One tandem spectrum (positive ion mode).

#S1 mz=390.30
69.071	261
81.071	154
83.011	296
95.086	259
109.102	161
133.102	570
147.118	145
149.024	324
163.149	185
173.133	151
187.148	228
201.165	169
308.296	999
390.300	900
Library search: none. No formula scored well. Small ions: 173.133 C13H17+, 163.149 C12H19+, 147.118 C11H15+, 133.102 C10H13+, 109.102 C8H13+, 95.086 C7H11+, 81.071 C6H9+. Elutes at 454 s.

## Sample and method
Species: Euphorbiaceae
Acquired on: Q-Exactive Plus
Preparation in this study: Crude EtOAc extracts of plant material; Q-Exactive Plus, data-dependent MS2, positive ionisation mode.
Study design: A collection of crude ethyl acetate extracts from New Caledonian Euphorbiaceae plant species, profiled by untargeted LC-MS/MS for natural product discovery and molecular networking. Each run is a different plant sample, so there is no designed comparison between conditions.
Run details: material: plant crude extract; method: Q-Exactive Plus, ddMS2, positive mode; extract: ethyl acetate; setting: New Caledonia
Data set: New Caledonian Euphorbiaceae part1
Accession: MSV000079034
